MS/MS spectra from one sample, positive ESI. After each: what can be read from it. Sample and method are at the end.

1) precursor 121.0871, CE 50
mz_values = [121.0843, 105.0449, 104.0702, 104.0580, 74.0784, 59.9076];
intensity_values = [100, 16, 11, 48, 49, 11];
No formula scored well. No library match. The spectrum may be mixed. Retention 18.9 min.

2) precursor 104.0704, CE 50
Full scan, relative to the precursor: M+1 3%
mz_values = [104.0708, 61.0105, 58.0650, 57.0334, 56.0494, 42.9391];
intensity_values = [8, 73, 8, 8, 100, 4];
assignment = ["C4H10NO2+ precursor", "", "C3H8N+", "C3H5O+", "C3H6N+", ""]
Likely formula C4H9NO2 ([M+H]+, ion C4H10NO2+). Retention 18.9 min.
Candidates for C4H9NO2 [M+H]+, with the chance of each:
0.11 (3-aminooxetan-3-yl)methanol, NC1(CO)COC1
0.89 something else

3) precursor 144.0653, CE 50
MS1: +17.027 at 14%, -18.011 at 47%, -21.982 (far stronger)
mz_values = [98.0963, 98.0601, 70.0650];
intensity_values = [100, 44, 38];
Likely formula C6H9NO3 ([M+H]+, ion C6H10NO3+). Much of the strong signal is not assigned to this ion. Retention 18.9 min.

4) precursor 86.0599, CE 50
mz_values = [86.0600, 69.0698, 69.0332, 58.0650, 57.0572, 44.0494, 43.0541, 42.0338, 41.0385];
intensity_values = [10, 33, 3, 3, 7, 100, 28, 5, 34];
assignment = ["C4H8NO+ precursor", "", "", "", "", "C2H6N+", "C3H7+", "C2H4N+", "C3H5+"]
Likely formula C4H7NO ([M+H]+, ion C4H8NO+). The spectrum may be mixed. Retention 18.9 min.
Candidates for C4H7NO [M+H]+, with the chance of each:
0.10 pyrrolidin-3-one, O=C1CCNC1
0.03 2-methylazetidin-3-one, CC1NCC1=O
0.87 something else

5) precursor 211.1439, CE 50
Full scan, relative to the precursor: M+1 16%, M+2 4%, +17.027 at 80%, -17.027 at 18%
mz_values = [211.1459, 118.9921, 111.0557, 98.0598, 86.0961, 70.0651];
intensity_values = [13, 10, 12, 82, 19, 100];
assignment = ["C11H19N2O2+ precursor", "", "C5H7N2O+", "C5H8NO+", "C5H12N+", "C4H8N+"]
Likely formula C11H18N2O2 ([M+H]+, ion C11H19N2O2+). Class: Carboxylic acids and derivatives. Retention 18.9 min.
Candidates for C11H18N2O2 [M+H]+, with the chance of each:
0.30 Cyclo(proline-leucine), CC(C)CC1NC(=O)C2CCCN2C1=O
0.70 something else

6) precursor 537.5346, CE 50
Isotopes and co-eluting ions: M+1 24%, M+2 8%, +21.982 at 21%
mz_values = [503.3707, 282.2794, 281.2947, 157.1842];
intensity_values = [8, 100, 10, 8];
assignment = ["", "C18H36NO+", "C18H37N2+", ""]
[M+H]+ of C34H68N2O2; a weak lead is N-[2-(hexadecanoylamino)ethyl]hexadecanamide, CCCCCCCCCCCCCCCC(=O)NCCNC(=O)CCCCCCCCCCCCCCC or something close to it. Class: Fatty Acyls. Retention 18.9 min.
Candidates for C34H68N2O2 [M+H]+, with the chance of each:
0.53 N-[2-(hexadecanoylamino)ethyl]hexadecanamide, CCCCCCCCCCCCCCCC(=O)NCCNC(=O)CCCCCCCCCCCCCCC
0.07 2-hexyl-N-[2-(2-hexyldecanoylamino)ethyl]decanamide, CCCCCCCCC(CCCCCC)C(=O)NCCNC(=O)C(CCCCCC)CCCCCCCC
0.40 something else

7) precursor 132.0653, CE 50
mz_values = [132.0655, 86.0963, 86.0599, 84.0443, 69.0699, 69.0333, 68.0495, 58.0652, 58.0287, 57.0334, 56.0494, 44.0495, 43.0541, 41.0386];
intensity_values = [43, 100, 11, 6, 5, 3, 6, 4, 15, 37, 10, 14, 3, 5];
Composition C5H10NO3+; not identified further. The spectrum may be mixed. Retention 18.9 min.

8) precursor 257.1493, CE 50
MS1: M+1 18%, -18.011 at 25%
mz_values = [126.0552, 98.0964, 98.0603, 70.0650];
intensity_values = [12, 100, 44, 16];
assignment = ["C6H8NO2+", "C6H12N+", "C5H8NO+", "C4H8N+"]
Likely formula C12H20N2O4 ([M+H]+, ion C12H21N2O4+). Class: Carboxylic acids and derivatives. Retention 18.9 min.

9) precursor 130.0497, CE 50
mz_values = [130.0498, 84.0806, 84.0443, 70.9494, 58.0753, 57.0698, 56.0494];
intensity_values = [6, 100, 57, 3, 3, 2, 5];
Composition C5H8NO3+; not identified further. Much of the strong signal is not assigned to this ion. The spectrum may be mixed. Retention 18.9 min.

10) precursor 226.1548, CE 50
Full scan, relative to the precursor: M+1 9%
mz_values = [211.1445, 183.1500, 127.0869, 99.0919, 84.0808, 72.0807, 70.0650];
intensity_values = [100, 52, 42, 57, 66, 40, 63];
assignment = ["", "", "C6H11N2O+", "C5H11N2+", "C5H10N+", "C4H10N+", "C4H8N+"]
Composition C11H20N3O2+; not identified further. Retention 18.9 min.

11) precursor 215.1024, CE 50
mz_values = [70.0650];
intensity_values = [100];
assignment = ["C4H8N+"]
Likely formula C9H14N2O4 ([M+H]+, ion C9H15N2O4+). Class: Carboxylic acids and derivatives. The spectrum may be mixed. Retention 18.9 min.
Candidates, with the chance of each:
0.08 N2-Succinyl-ornithine, NCCCC(NC(=O)CCC(=O)O)C(=O)O as [M+H-H2O]+
0.07 CC(NC(=O)C1CCCN1C=O)C(=O)O as [M+H]+ (in silico)
0.85 something else

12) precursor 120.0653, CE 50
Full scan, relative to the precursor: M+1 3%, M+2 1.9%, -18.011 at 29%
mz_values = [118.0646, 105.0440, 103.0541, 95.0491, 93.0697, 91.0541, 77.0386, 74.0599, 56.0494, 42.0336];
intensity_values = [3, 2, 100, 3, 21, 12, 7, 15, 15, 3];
Composition C4H10NO3+; not identified further. Retention 18.9 min.

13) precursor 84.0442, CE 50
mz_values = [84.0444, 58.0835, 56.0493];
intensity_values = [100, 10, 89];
assignment = ["C4H6NO+ precursor", "", "C3H6N+"]
Likely formula C4H5NO ([M+H]+, ion C4H6NO+). This scan alone may not settle the call. The spectrum may be mixed. Retention 18.9 min.

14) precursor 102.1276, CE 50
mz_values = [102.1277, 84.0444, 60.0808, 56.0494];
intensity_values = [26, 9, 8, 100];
Composition C6H16N+; not identified further. The spectrum may be mixed. Retention 18.9 min.

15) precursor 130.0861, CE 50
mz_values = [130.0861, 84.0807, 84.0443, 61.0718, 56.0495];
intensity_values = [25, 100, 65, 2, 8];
assignment = ["C6H12NO2+ precursor", "C5H10N+", "C4H6NO+", "", "C3H6N+"]
Tentatively Pipecolic acid, O=C(O)C1CCCCN1 (C6H11NO2, [M+H]+). Class: Carboxylic acids and derivatives. The spectrum may be mixed. Retention 18.9 min.
Candidates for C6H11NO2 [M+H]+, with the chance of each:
0.70 Pipecolic acid, O=C(O)C1CCCCN1
0.30 something else

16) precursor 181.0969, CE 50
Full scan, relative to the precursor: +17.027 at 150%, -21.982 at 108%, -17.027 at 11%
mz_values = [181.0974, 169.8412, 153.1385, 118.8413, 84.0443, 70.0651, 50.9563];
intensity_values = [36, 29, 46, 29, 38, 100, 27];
assignment = ["C9H13N2O2+ precursor", "", "", "", "C4H6NO+", "C4H8N+", ""]
Composition C9H13N2O2+; not identified further. This scan alone may not settle the call. Retention 18.9 min.

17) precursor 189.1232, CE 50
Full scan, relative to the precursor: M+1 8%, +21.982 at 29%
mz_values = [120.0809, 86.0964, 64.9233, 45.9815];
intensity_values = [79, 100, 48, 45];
Likely formula C8H16N2O3 ([M+H]+, ion C8H17N2O3+). Retention 18.9 min.

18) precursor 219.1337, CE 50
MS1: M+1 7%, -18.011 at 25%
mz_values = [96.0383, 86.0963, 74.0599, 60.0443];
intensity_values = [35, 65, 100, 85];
assignment = ["", "C5H12N+", "C3H8NO+", "C2H6NO+"]
[M+H]+ of C9H18N2O4; a weak lead is Leu-Ser, CC(C)CC(N)C(=O)NC(CO)C(=O)O or something close to it. Class: Carboxylic acids and derivatives. Retention 18.9 min.
Candidates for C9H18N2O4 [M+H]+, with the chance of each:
0.30 Serylleucine, CC(C)CC(NC(=O)C(N)CO)C(=O)O
0.03 Leu-Ser, CC(C)CC(N)C(=O)NC(CO)C(=O)O
0.67 something else

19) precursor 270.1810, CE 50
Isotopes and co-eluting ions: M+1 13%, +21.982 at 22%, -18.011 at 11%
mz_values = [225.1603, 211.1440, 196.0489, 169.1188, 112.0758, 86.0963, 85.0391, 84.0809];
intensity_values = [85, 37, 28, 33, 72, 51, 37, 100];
assignment = ["C12H21N2O2+", "C11H19N2O2+", "", "", "C6H10NO+", "C5H12N+", "C3H5N2O+", "C5H10N+"]
Best ion formula, uncertain: C13H24N3O3+. Retention 18.9 min.

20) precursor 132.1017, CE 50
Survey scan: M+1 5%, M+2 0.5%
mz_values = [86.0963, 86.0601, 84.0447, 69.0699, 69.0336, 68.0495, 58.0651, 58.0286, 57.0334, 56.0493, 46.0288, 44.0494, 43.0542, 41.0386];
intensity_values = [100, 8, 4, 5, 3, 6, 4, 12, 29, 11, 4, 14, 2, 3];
assignment = ["C5H12N+", "C4H8NO+", "C4H6NO+", "C5H9+", "", "C4H6N+", "", "C2H4NO+", "C3H5O+", "C3H6N+", "", "C2H6N+", "", ""]
[M+H]+ of C6H13NO2; probably Leucine, CC(C)CC(N)C(=O)O or a near isomer. Class: Carboxylic acids and derivatives. Retention 18.9 min.
Candidates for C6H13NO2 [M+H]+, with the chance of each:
0.84 Leucine, CC(C)CC(N)C(=O)O
0.16 something else

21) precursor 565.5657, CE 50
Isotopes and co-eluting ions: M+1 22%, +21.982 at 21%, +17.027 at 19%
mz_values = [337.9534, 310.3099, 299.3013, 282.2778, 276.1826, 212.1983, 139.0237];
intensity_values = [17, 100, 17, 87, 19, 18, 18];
Likely formula C36H72N2O2 ([M+H]+, ion C36H73N2O2+). Retention 18.9 min.

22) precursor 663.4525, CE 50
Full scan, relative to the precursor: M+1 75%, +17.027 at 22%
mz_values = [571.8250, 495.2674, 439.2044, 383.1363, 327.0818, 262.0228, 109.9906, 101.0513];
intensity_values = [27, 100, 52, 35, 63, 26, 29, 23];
Composition C42H64O4P+; not identified further. This scan alone may not settle the call. Retention 18.9 min.

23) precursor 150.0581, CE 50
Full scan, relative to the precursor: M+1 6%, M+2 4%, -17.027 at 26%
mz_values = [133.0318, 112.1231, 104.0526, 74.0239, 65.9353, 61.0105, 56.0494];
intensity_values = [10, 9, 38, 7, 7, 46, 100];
assignment = ["C5H9O2S+", "", "C4H10NS+", "C2H4NO2+", "", "C2H5S+", "C3H6N+"]
Likely Methionine, CSCCC(N)C(=O)O (C5H11NO2S, [M+H]+). Class: Carboxylic acids and derivatives. Retention 18.9 min.
Candidates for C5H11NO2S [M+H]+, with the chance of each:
0.90 Methionine, CSCCC(N)C(=O)O
0.10 something else

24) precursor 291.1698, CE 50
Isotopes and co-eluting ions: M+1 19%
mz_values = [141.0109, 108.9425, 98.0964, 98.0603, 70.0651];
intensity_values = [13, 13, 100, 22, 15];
assignment = ["", "", "C6H12N+", "C5H8NO+", "C4H8N+"]
[M+H]+ of C16H22N2O3; a weak lead is ethyl piperidinoacetylaminobenzoate, CCOC(=O)c1ccc(NC(=O)CN2CCCCC2)cc1 or something close to it. Class: Benzene and substituted derivatives. Retention 18.9 min.
Candidates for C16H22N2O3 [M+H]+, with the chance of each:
0.41 ethyl piperidinoacetylaminobenzoate, CCOC(=O)c1ccc(NC(=O)CN2CCCCC2)cc1
0.05 CN1CCCCC1C(=O)NC(Cc1ccccc1)C(=O)O
0.54 something else

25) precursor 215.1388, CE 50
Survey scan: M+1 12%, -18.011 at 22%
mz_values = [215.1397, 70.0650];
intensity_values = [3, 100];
assignment = ["C10H19N2O3+ precursor", "C4H8N+"]
Likely formula C10H18N2O3 ([M+H]+, ion C10H19N2O3+). Class: Carboxylic acids and derivatives. Retention 18.9 min.
Candidates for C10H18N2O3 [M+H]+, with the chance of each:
0.27 H-Pro-Val-OH, CC(C)C(NC(=O)C1CCCN1)C(=O)O
0.73 something else

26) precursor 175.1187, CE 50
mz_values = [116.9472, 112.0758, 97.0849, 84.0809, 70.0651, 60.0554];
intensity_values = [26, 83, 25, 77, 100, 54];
assignment = ["", "", "", "C5H10N+", "C4H8N+", ""]
Likely Arginine, NC(N)=NCCCC(N)C(=O)O (C6H14N4O2, [M+H]+). Class: Carboxylic acids and derivatives. The spectrum may be mixed. Retention 18.9 min.
Candidates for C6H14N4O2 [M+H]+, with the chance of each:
0.73 Arginine, NC(N)=NCCCC(N)C(=O)O
0.27 something else

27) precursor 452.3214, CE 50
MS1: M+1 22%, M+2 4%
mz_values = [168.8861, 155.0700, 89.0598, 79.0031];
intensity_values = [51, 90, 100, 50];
assignment = ["", "C8H11O3+", "C4H9O2+", "CH3O4+"]
Tentatively Bis[2-(2-butoxyethoxy)ethyl] hexandioate, CCCCOCCOCCOC(=O)CCCCC(=O)OCCOCCOCCCC (C22H42O8, [M+NH4]+). This scan alone may not settle the call. Retention 18.9 min.
Candidates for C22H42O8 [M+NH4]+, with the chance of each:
0.63 Bis[2-(2-butoxyethoxy)ethyl] hexandioate, CCCCOCCOCCOC(=O)CCCCC(=O)OCCOCCOCCCC
0.09 CCCCCCCCCCCC(=O)OCC(O)C1OCC(OCCO)C1OCCO
0.03 bis[2-(2-butoxyethoxy)ethyl] 2,3-dimethylbutanedioate, CCCCOCCOCCOC(=O)C(C)C(C)C(=O)OCCOCCOCCCC
0.25 something else

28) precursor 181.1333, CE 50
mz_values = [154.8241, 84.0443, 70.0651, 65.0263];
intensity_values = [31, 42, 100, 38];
assignment = ["", "C4H6NO+", "C4H8N+", "C4H3N+•"]
Likely formula C10H16N2O ([M+H]+, ion C10H17N2O+). Retention 18.9 min.

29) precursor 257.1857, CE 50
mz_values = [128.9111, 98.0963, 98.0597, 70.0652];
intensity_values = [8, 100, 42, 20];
assignment = ["", "C6H12N+", "C5H8NO+", "C4H8N+"]
Best ion formula, uncertain: C13H25N2O3+. The spectrum may be mixed. Retention 18.9 min.

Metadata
Source: Escherichia coli
Mass spectrometer: Thermo Orbitrap Exploris 240
Strain: clinical isolate
Material: culture supernatant
Treatment: untreated growth control
Time: 2 h
Sample: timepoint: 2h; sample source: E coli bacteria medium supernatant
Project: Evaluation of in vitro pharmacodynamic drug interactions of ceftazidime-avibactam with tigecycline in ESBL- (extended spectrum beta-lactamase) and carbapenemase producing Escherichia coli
